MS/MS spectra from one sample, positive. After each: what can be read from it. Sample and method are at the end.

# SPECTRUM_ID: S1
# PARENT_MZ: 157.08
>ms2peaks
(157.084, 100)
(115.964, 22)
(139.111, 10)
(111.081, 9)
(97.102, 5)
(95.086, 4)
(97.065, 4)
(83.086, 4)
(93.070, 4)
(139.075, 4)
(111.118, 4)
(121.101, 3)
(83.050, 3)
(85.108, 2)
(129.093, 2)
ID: Fragments with one fitting formula: 97.102 C7H13+, 95.086 C7H11+, 93.070 C7H9+, 83.086 C6H11+. No formula scored well. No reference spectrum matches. tR 374 s.

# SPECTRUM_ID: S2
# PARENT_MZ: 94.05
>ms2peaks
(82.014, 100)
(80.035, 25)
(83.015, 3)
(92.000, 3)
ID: Likely magnesium adduct ion: MgC4H8N+. (p = 0.63). tR 375 s.

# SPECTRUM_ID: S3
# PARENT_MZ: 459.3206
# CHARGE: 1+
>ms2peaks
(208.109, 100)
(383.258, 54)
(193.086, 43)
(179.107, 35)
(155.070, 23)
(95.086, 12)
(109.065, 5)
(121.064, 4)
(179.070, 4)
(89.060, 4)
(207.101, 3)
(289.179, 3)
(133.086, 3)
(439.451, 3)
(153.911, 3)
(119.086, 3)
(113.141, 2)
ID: Fragments with one fitting formula: 95.086 C7H11+. No formula scored well. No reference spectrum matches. tR 380 s.

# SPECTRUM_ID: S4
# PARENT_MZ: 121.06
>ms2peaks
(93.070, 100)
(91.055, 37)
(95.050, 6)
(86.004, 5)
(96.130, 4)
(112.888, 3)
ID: No formula scored well. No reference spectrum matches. tR 384 s.

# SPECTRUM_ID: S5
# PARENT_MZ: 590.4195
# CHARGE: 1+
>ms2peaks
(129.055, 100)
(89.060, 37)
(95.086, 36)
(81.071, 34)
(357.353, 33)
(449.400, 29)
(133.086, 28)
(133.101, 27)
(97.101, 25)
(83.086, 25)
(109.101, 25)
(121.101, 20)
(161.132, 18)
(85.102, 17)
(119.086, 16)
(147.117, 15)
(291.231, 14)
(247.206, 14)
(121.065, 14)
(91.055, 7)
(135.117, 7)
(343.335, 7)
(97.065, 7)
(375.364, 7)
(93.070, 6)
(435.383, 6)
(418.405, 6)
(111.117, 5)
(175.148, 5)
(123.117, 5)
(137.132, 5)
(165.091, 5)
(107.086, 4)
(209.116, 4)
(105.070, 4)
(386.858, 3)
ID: Fragments with one fitting formula: 161.132 C12H17+, 147.117 C11H15+, 135.117 C10H15+, 133.101 C10H13+, 133.086 C6H13O3+, 121.101 C9H13+, 119.086 C9H11+, 111.117 C8H15+, 109.101 C8H13+, 97.101 C7H13+, 97.065 C6H9O+, 95.086 C7H11+, 93.070 C7H9+, 91.055 C7H7+, 89.060 C4H9O2+, 85.102 C6H13+, 83.086 C6H11+, 81.071 C6H9+. Commonly read as 133.086 (polyethylene glycol unit), 89.060 (polyethylene glycol unit), though other structures fit. No formula scored well. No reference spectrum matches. tR 377 s.

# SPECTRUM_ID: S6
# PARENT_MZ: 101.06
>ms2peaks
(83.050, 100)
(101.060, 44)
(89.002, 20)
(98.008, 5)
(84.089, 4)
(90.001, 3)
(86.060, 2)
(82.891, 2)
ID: Fragments with one fitting formula: 83.050 C5H7O+. No formula scored well. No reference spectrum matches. tR 377 s.

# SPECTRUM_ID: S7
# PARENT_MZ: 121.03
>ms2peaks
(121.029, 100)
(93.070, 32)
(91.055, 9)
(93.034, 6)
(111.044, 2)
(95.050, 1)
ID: Fragments with one fitting formula: 93.034 C6H5O+. No formula scored well. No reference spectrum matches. tR 369 s.

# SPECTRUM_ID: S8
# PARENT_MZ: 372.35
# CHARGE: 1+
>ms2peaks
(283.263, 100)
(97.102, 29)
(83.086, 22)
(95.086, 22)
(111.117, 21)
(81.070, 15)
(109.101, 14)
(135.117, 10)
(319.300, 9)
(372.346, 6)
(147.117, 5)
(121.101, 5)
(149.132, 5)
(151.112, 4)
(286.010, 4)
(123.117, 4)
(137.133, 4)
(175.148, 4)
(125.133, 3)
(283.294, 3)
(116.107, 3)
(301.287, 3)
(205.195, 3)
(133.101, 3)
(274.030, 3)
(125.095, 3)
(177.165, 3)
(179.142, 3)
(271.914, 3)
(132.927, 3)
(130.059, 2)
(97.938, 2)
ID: Fragments with one fitting formula: 147.117 C11H15+, 135.117 C10H15+, 121.101 C9H13+, 111.117 C8H15+, 109.101 C8H13+, 97.102 C7H13+, 95.086 C7H11+, 83.086 C6H11+, 81.070 C6H9+. No formula scored well. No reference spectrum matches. tR 365 s.

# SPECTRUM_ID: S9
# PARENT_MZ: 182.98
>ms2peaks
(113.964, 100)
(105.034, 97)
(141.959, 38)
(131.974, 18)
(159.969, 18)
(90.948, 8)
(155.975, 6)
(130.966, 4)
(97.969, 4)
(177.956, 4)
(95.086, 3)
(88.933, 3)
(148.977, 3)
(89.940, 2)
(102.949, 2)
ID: Reads as inorganic or metal-containing ion. (p = 0.80). tR 369 s.

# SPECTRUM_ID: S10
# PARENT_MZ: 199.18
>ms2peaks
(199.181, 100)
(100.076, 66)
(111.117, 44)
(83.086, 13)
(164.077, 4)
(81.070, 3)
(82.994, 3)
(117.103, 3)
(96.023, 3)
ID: Fragments with one fitting formula: 111.117 C8H15+, 100.076 C5H10NO+, 83.086 C6H11+, 81.070 C6H9+. No formula scored well. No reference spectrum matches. tR 381 s.

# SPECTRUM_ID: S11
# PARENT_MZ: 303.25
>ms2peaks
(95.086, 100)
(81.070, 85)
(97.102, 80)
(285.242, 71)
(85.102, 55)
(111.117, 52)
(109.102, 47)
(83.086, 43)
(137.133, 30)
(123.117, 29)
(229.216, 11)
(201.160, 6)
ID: Fragments with one fitting formula: 97.102 C7H13+, 95.086 C7H11+, 85.102 C6H13+, 83.086 C6H11+, 81.070 C6H9+. No formula scored well. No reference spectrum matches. tR 379 s.

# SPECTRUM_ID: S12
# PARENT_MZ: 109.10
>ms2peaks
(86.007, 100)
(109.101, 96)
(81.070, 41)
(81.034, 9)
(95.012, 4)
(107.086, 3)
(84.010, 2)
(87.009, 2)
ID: Fragments with one fitting formula: 81.070 C6H9+. No formula scored well. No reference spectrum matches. tR 377 s.

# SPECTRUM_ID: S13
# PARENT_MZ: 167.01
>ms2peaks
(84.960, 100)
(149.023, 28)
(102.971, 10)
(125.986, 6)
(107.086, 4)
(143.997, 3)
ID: Reads as inorganic or metal-containing ion. (p = 0.80). tR 372 s.

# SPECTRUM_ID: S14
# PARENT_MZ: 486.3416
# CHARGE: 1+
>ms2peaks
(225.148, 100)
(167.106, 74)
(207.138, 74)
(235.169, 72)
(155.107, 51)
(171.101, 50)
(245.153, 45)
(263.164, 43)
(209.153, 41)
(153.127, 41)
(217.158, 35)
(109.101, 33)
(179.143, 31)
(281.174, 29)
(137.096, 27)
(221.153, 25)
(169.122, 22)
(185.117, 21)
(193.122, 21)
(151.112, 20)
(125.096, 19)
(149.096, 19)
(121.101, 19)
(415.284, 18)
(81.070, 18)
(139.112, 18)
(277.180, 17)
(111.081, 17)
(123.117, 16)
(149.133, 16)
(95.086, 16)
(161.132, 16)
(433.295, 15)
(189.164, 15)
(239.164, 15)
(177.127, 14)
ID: Fragments with one fitting formula: 161.132 C12H17+, 149.133 C11H17+, 125.096 C8H13O+, 123.117 C9H15+, 121.101 C9H13+, 111.081 C7H11O+, 109.101 C8H13+, 95.086 C7H11+, 81.070 C6H9+. No formula scored well. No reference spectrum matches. tR 367 s.

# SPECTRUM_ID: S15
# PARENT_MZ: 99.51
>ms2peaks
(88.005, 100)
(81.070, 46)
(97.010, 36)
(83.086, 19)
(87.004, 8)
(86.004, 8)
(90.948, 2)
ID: No formula scored well. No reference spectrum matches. tR 378 s.

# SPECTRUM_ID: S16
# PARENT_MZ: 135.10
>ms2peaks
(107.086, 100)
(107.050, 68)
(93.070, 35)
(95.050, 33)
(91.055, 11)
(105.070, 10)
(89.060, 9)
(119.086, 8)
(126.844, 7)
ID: Fragments with one fitting formula: 89.060 C4H9O2+. No formula scored well. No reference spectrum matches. tR 371 s.

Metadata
Source: Streptomyces albus
Instrument: Q Exactive
Preparation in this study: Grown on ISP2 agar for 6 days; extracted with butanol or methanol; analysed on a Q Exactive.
This injection: extract: methanol; medium: ISP2 agar; strain: ATCC 21838; time: 6 days
Study: Streptomyces albus ATCC 21838
